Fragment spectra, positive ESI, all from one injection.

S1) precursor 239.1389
{"mz": [58.066,72.081,84.081,102.091,103.095,136.076,140.034,150.055,165.055,176.071,182.081,193.097,194.081,239.139], "I": [54,4,6,100,6,15,6,13,7,3,9,5,6,14], "ion": ["C3H8N+","C4H10N+","C5H10N+","C5H12NO+","","C8H10NO+","C6H6NO3+ loss of C6H13N","C8H8NO2+ loss of C4H11NO","C9H9O3+ loss of C3H10N2","","C9H12NO3+ loss of C3H7N","C10H13N2O2+ loss of C2H6O","C10H12NO3+ loss of C2H7N","C12H19N2O3+ precursor"]}
Interpretation: C12H19N2O3+; most likely C12H18N2O3 as [M+H]+. No structure assigned. This scan alone may not settle the call. It comes off at 0.5 min.
Ranked candidates for C12H18N2O3 [M+H]+: 1-(1,3-benzodioxol-5-ylamino)-3-(dimethylamino)propan-2-ol, CN(C)CC(O)CNc1ccc2c(c1)OCO2, p=15%; other, p=85%

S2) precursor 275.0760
{"mz": [70.065,84.081,86.097,112.076,138.055,139.039,143.118,157.050,163.039,181.050,193.050,211.060,229.071,257.065], "I": [41,27,20,46,36,42,22,57,100,62,53,77,79,36], "ion": ["C4H8N+","C5H10N+","","C6H10NO+","C7H8NO2+","C7H7O3+","","C7H9O4+","","","","C9H8N4NaO+ loss of CH2O2 + H2O","C9H10N4NaO2+ loss of CH2O2","C10H10N4NaO3+ loss of H2O"]}
Interpretation: C10H12N4NaO4+; most likely C10H12N4O4 as [M+Na]+. No structure assigned. This scan alone may not settle the call. It comes off at 0.5 min.
Ranked candidates for C10H12N4O4 [M+Na]+: Deoxyinosine, O=c1[nH]cnc2c1ncn2C1CC(O)C(CO)O1, p=23%; other, p=77%

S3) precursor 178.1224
{"mz": [58.066,70.066,72.081,84.081,86.097,91.054,118.032,119.049,120.052,152.023,160.040,160.076,161.080,178.123], "I": [21,5,3,17,9,12,4,50,4,4,4,56,8,100], "ion": ["C3H8N+","C4H8N+","C4H10N+","C5H10N+ loss of C6H6O","C5H12N+ loss of C6H4O","C7H7+ loss of C4H9NO","","C8H7O+ loss of C3H9N","","","","","","C11H16NO+ precursor"]}
Interpretation: Composition C11H16NO+; not identified further. This scan alone may not settle the call. It comes off at 0.5 min.
Ranked candidates for C11H16NO [M]+: (2-formylphenyl)methyl-trimethylazanium, C[N+](C)(C)Cc1ccccc1C=O, p=36%; trimethyl(phenacyl)azanium, C[N+](C)(C)CC(=O)c1ccccc1, p=21%; other, p=43%

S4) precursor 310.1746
{"mz": [70.065,84.045,84.081,116.071,122.071,136.076,165.055,166.061,182.081,213.123,247.108,292.129,293.113,310.176], "I": [67,24,51,21,25,55,20,100,43,51,33,23,25,39], "ion": ["C4H8N+","C4H6NO+","C5H10N+","C5H10NO2+","C6H8N3+","C8H10NO+","C9H9O3+","C7H8N3O2+","C9H12NO3+","C10H17N2O3+ loss of C5H7NO","C13H15N2O3+ loss of C2H9NO","","","C15H24N3O4+ precursor"]}
Interpretation: Tentatively Pro-Pro-Pro, O=C(O)C1CCCN1C(=O)C1CCCN1C(=O)C1CCCN1 or a related isomer (C15H23N3O4, [M+H]+). Likely class: Polypeptides. It comes off at 0.5 min.
Ranked candidates for C15H23N3O4 [M+H]+: Pro-Pro-Pro, O=C(O)C1CCCN1C(=O)C1CCCN1C(=O)C1CCCN1, p=67%; other, p=33%

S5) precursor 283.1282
{"mz": [70.065,72.081,74.060,84.081,87.044,116.071,136.062,136.076,150.078,165.055,182.081,222.112,265.122,283.130], "I": [77,32,90,53,15,17,100,26,27,28,49,33,17,78], "ion": ["C4H8N+","C4H10N+","C3H8NO+","C5H10N+","C4H7O2+","C5H10NO2+","","C8H10NO+","","C9H9O3+","C9H12NO3+","C12H16NO3+ loss of CH3NO2","","C13H19N2O5+ precursor"]}
Interpretation: Composition C13H19N2O5+; not identified further. Likely class: Carboxylic acids and derivatives. This scan alone may not settle the call. It comes off at 0.5 min.

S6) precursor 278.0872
{"mz": [70.065,84.045,84.081,104.053,133.032,139.059,150.058,204.088,214.144,232.084,260.078,260.149,261.083,278.087], "I": [32,18,27,25,21,16,32,17,21,71,85,19,17,100], "ion": ["C4H8N+","C4H6NO+","C5H10N+","","","","","","","","C10H14NO7+ loss of H2O","","","C10H16NO8+ precursor"]}
Interpretation: Ion formula probably C10H16NO8+. Another ion of the same compound would help confirm this. It comes off at 0.5 min.

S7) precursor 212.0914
{"mz": [70.066,84.081,86.097,87.044,89.042,120.081,126.055,129.102,149.071,152.071,167.082,194.080,195.077,212.091], "I": [18,44,13,44,19,23,64,12,11,16,20,16,17,100], "ion": ["C4H8N+","C5H10N+","","C4H7O2+","","C8H10N+ loss of C2H4O4","C6H8NO2+ loss of C4H6O2","","","C8H10NO2+ loss of C2H4O2","","C10H12NO3+ loss of H2O","","C10H14NO4+ precursor"]}
Interpretation: C10H14NO4+; most likely C10H13NO4 as [M+H]+. No structure assigned. It comes off at 0.5 min.

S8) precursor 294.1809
{"mz": [70.066,72.081,84.081,86.097,102.091,114.066,120.081,129.102,130.086,147.113,178.072,251.103,277.119,294.181], "I": [31,14,100,22,24,20,20,23,33,10,9,48,10,49], "ion": ["C4H8N+","C4H10N+","C5H10N+","C5H12N+","C5H12NO+","C4H8N3O+","C8H10N+","C6H13N2O+","C6H12NO2+","C6H15N2O2+","","","","C15H24N3O3+ precursor"]}
Interpretation: Tentatively Lysylphenylalanine, NCCCCC(N)C(=O)NC(Cc1ccccc1)C(=O)O or a related isomer (C15H23N3O3, [M+H]+). Likely class: Carboxylic acids and derivatives. This scan alone may not settle the call. It comes off at 0.5 min.
Ranked candidates for C15H23N3O3 [M+H]+: Lysylphenylalanine, NCCCCC(N)C(=O)NC(Cc1ccccc1)C(=O)O, p=64%; other, p=36%

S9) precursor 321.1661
{"mz": [60.056,70.065,72.081,84.081,86.097,126.055,130.087,138.055,144.066,168.066,173.129,175.119,186.076,276.108], "I": [17,59,12,32,30,18,12,100,19,32,32,26,37,37], "ion": ["","C4H8N+","C4H10N+","C5H10N+","C5H12N+","C6H8NO2+","C6H12NO2+","C7H8NO2+","C6H10NO3+","C8H10NO3+","C8H17N2O2+","","C8H12NO4+","C11H18NO7+ loss of C2H7N"]}
Interpretation: C13H25N2O7+; most likely C13H24N2O7 as [M+H]+. No structure assigned. It comes off at 0.5 min.

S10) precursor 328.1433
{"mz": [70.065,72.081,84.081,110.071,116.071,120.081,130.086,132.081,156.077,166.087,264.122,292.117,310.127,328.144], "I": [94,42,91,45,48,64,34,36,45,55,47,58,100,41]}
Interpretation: Low-mass fragments fit 132.081 C9H10N+, 120.081 C8H10N+, 116.071 C5H10NO2+, 84.081 C5H10N+, 72.081 C4H10N+, 70.065 C4H8N+. It comes off at 0.5 min.

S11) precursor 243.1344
{"mz": [70.066,84.045,84.081,86.097,117.055,127.050,129.102,152.071,197.128,198.076,207.114,210.088,225.124,243.134], "I": [49,27,94,59,24,93,25,26,26,26,25,28,43,100], "ion": ["C4H8N+","C4H6NO+","C5H10N+","C5H12N+","C5H9O3+","C5H7N2O2+","C6H13N2O+","C8H10NO2+ loss of C3H9NO2","C10H17N2O2+ loss of CH2O2","C9H12NO4+ loss of C2H7N","C11H15N2O2+ loss of 2 H2O","C11H14O4+•","C11H17N2O3+ loss of H2O","C11H19N2O4+ precursor"]}
Interpretation: C11H19N2O4+; most likely C11H18N2O4 as [M+H]+. No structure assigned. It comes off at 0.5 min.

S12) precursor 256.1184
{"mz": [70.065,84.081,86.097,126.055,149.071,192.102,203.082,210.112,211.060,221.093,238.071,239.103,240.051,256.119], "I": [36,51,17,17,16,22,27,49,24,23,19,49,23,100], "ion": ["C4H8N+","C5H10N+","C5H12N+","C6H8NO2+","","C11H14NO2+ loss of CH2O2 + H2O","","C11H16NO3+ loss of CH2O2","C10H11O5+ loss of C2H7N","","","","","C12H18NO5+ precursor"]}
Interpretation: Ion formula probably C12H18NO5+. This scan alone may not settle the call. It comes off at 0.6 min.

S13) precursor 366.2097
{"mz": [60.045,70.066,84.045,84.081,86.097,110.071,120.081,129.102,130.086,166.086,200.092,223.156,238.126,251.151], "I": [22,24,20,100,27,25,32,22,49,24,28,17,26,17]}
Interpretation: Low-mass fragments fit 120.081 C8H10N+, 86.097 C5H12N+, 84.081 C5H10N+, 84.045 C4H6NO+, 70.066 C4H8N+, 60.045 C2H6NO+. It comes off at 0.6 min.

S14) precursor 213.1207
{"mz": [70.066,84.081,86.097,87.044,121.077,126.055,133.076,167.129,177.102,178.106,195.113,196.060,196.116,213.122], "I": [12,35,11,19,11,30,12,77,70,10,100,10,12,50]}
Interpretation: Low-mass fragments fit 87.044 C4H7O2+, 86.097 C5H12N+, 84.081 C5H10N+. It comes off at 0.6 min.

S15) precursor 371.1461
{"mz": [70.065,84.045,84.081,97.029,110.071,114.066,116.071,128.071,136.076,164.071,182.081,192.066,227.103,353.133], "I": [50,18,61,24,21,40,75,22,21,48,19,46,100,18], "ion": ["C4H8N+","C4H6NO+","C5H10N+","C5H5O2+","","","C5H10NO2+","C6H10NO2+","C8H10NO+","C9H10NO2+","C9H12NO3+","C10H10NO3+","C10H15N2O4+","C16H21N2O7+ loss of H2O"]}
Interpretation: Ion formula probably C16H23N2O8+. It comes off at 0.6 min.

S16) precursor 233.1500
{"mz": [56.050,58.066,74.060,75.064,84.045,84.081,86.097,101.071,128.071,132.011,132.102,187.144,215.139,233.150], "I": [9,4,100,4,3,5,26,5,3,7,32,27,5,13], "ion": ["C3H6N+","","C3H8NO+","","","C5H10N+","C5H12N+","C4H9N2O+","","","C6H14NO2+","C9H19N2O2+ loss of CH2O2","C10H19N2O3+ loss of H2O","C10H21N2O4+ precursor"]}
Interpretation: C10H21N2O4+; most likely C10H20N2O4 as [M+H]+. No structure assigned. It comes off at 0.6 min.
Ranked candidates for C10H20N2O4 [M+H]+: Threonylleucine, CC(C)CC(NC(=O)C(N)C(C)O)C(=O)O, p=30%; Thr-Ile, CCC(C)C(NC(=O)C(N)C(C)O)C(=O)O, p=10%; other, p=60%

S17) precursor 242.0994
{"mz": [70.065,83.061,84.045,84.081,86.097,112.037,129.102,130.086,153.052,197.128,210.088,224.090,225.160,242.100], "I": [3,2,2,7,5,11,2,2,9,3,3,10,3,100], "ion": ["C4H8N+","","C4H6NO+","C5H10N+","C5H12N+","C3H7NNaO2+","","C6H12NO2+","C6H10NaO3+ loss of C3H7NO2","","","C9H15NNaO4+ loss of H2O","","C9H17NNaO5+ precursor"]}
Interpretation: Likely pantothenic acid, CC(C)(CO)C(O)C(=O)NCCC(=O)O (C9H17NO5, [M+Na]+). This scan alone may not settle the call. It comes off at 0.6 min.
Ranked candidates for C9H17NO5 [M+Na]+: pantothenic acid, CC(C)(CO)C(O)C(=O)NCCC(=O)O, p=73%; other, p=27%

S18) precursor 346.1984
{"mz": [70.065,72.081,84.081,86.097,87.100,116.071,130.086,185.165,186.169,200.139,213.160,214.163,233.113,247.129], "I": [6,49,9,100,4,5,4,67,7,6,21,4,4,4], "ion": ["C4H8N+","C4H10N+","C5H10N+","C5H12N+","","C5H10NO2+","","C10H21N2O+","","C9H18N3O2+","C11H21N2O2+","","C9H17N2O5+",""]}
Interpretation: C15H28N3O6+; most likely C15H27N3O6 as [M+H]+. No structure assigned. Likely class: Polypeptides. It comes off at 0.6 min.
Ranked candidates for C15H27N3O6 [M+H]+: Val-Leu-Asp, CC(C)CC(NC(=O)C(N)C(C)C)C(=O)NC(CC(=O)O)C(=O)O, p=11%; Val-Ile-Asp, CCC(C)C(NC(=O)C(N)C(C)C)C(=O)NC(CC(=O)O)C(=O)O, p=5%; Leu-Val-Asp, CC(C)CC(N)C(=O)NC(C(=O)NC(CC(=O)O)C(=O)O)C(C)C, p=3%; other, p=81%

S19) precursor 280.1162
{"mz": [70.065,72.081,84.081,120.081,122.071,123.079,130.086,132.066,136.076,176.071,182.081,234.115,261.087,280.117], "I": [11,100,61,24,23,69,11,18,14,12,15,11,10,13], "ion": ["C4H8N+","C4H10N+","C5H10N+","C8H10N+","","","C6H12NO2+","C5H10NO3+","C8H10NO+","C10H10NO2+","C9H12NO3+ loss of C5H6O2","","","C14H18NO5+ precursor"]}
Interpretation: C14H18NO5+; most likely C14H17NO5 as [M+H]+. No structure assigned. It comes off at 0.6 min.

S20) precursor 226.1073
{"mz": [70.065,84.045,84.081,108.044,109.048,116.071,126.055,166.086,180.066,181.097,192.066,208.096,209.092,226.106], "I": [60,36,48,58,28,61,43,22,43,61,22,26,92,100], "ion": ["C4H8N+","C4H6NO+","C5H10N+","C6H6NO+","","C5H10NO2+","C6H8NO2+","C9H12NO2+ loss of C2H4O2","C9H10NO3+ loss of C2H6O","","C10H10NO3+ loss of CH6O","C11H14NO3+ loss of H2O","","C11H16NO4+ precursor"]}
Interpretation: C11H16NO4+; most likely C11H15NO4 as [M+H]+. No structure assigned. It comes off at 0.6 min.

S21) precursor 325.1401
{"mz": [70.065,72.081,84.081,86.097,110.072,116.071,120.081,122.071,130.086,162.022,213.124,307.129,308.163,325.140], "I": [57,20,100,31,17,27,18,14,18,28,34,33,17,72], "ion": ["C4H8N+","C4H10N+","C5H10N+","C5H12N+","","C5H10NO2+","C8H10N+","","C6H12NO2+","","C10H17N2O3+","C15H19N2O5+ loss of H2O","","C15H21N2O6+ precursor"]}
Interpretation: Ion formula probably C15H21N2O6+. This scan alone may not settle the call. It comes off at 0.6 min.

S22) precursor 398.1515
{"mz": [70.066,84.081,86.097,116.071,120.044,130.086,136.076,180.064,182.081,189.087,217.082,242.100,251.139,252.086], "I": [41,41,15,24,40,17,19,19,15,15,15,53,43,100], "ion": ["C4H8N+","C5H10N+","C5H12N+","C5H10NO2+","C7H6NO+","C6H12NO2+","C8H10NO+","C7H11NNaO3+","C9H12NO3+","C7H13N2O4+","C8H13N2O5+","C9H17NNaO5+","C13H19N2O3+","C12H14NO5+"]}
Interpretation: Ion formula probably C15H25N3NaO8+. Another ion of the same compound would help confirm this. It comes off at 0.6 min.

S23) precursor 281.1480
{"mz": [55.055,70.065,72.081,84.081,86.097,120.081,122.071,123.079,136.076,165.055,165.077,182.081,195.113,281.151], "I": [5,7,100,24,6,16,16,49,18,6,6,14,21,15], "ion": ["C4H7+","C4H8N+","C4H10N+","C5H10N+","C5H12N+","C8H10N+","","","C8H10NO+","C9H9O3+","","C9H12NO3+ loss of C5H9NO","C10H15N2O2+ loss of C4H6O2","C14H21N2O4+ precursor"]}
Interpretation: Likely Val-Tyr, CC(C)C(N)C(=O)NC(Cc1ccc(O)cc1)C(=O)O or a close isomer (C14H20N2O4, [M+H]+). Likely class: Carboxylic acids and derivatives. It comes off at 0.6 min.
Ranked candidates for C14H20N2O4 [M+H]+: Val-Tyr, CC(C)C(N)C(=O)NC(Cc1ccc(O)cc1)C(=O)O, p=71%; other, p=29%

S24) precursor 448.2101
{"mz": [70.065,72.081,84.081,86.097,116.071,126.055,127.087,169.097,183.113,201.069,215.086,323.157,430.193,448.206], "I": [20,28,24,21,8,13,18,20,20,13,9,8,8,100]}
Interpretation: Low-mass fragments fit 126.055 C6H8NO2+, 116.071 C5H10NO2+, 86.097 C5H12N+, 84.081 C5H10N+, 72.081 C4H10N+, 70.065 C4H8N+. Ranked ion formulas (unconfirmed): C19H34N3O7S+, score 0.13. It comes off at 0.6 min.

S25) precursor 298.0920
{"mz": [84.081,120.081,192.029,194.081,221.092,222.076,234.112,246.076,262.071,262.107,264.086,276.075,280.118,298.092], "I": [25,21,61,26,21,50,37,22,59,27,45,37,41,100], "ion": ["C5H10N+","C8H10N+","C9H6NO4+","C10H12NO3+","","C11H12NO4+ loss of C2H4O3","","","C13H12NO5+ loss of 2 H2O","","","","","C13H16NO7+ precursor"]}
Interpretation: Ion formula probably C13H16NO7+. It comes off at 0.7 min.

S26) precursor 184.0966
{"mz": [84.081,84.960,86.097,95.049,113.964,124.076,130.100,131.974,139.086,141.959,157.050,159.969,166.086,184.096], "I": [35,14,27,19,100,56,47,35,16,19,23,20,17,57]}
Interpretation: Composition C9H14NO3+; not identified further. It comes off at 0.7 min.

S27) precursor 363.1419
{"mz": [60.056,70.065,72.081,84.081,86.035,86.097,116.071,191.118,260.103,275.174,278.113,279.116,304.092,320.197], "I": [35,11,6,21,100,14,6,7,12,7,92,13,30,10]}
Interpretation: Low-mass fragments fit 116.071 C5H10NO2+, 86.097 C5H12N+, 84.081 C5H10N+, 72.081 C4H10N+, 70.065 C4H8N+. It comes off at 0.7 min.

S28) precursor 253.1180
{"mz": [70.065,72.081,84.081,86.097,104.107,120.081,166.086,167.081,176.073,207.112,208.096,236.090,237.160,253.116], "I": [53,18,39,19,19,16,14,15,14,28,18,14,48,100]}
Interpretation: Precursor loses CH3NO to 208.096, CH2O2 to 207.112. Low-mass fragments fit 120.081 C8H10N+, 104.107 C5H14NO+, 86.097 C5H12N+, 84.081 C5H10N+, 72.081 C4H10N+, 70.065 C4H8N+. It comes off at 0.7 min.

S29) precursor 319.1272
{"mz": [70.066,72.081,84.081,86.097,116.071,123.079,130.086,152.071,201.033,201.124,211.087,301.118,302.121,319.129], "I": [16,16,32,70,14,24,12,12,12,11,77,100,19,78], "ion": ["C4H8N+","C4H10N+","C5H10N+","C5H12N+","C5H10NO2+","","C6H12NO2+","C8H10NO2+","","","C13H11N2O+","C16H17N2O4+ loss of H2O","","C16H19N2O5+ precursor"]}
Interpretation: C16H19N2O5+; most likely C16H18N2O5 as [M+H]+. No structure assigned. It comes off at 0.7 min.
Ranked candidates for C16H18N2O5 [M+H]+: 1-(9H-pyrido[3,4-b]indol-1-yl)pentane-1,2,3,4,5-pentol, OCC(O)C(O)C(O)C(O)c1nccc2c1[nH]c1ccccc12 (in silico), p=11%; OCc1cc2c([nH]c3ccccc32)c(C(O)C(O)C(O)CO)n1, p=6%; 1-(1H-perimidin-2-yl)pentane-1,2,3,4,5-pentol, OCC(O)C(O)C(O)C(O)C1=Nc2cccc3cccc(c23)N1, p=4%; other, p=79%

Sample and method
Sample origin: Mus musculus
Instrument: Q Exactive
Preparation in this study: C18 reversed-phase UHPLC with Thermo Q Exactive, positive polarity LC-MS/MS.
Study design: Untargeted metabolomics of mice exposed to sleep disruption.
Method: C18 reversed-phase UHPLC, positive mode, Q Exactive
Treatment: sleep disruption (group not specified)
Strain: C57BL/6N
Title: ONR MouseStudy
Tags: Sleep disruption
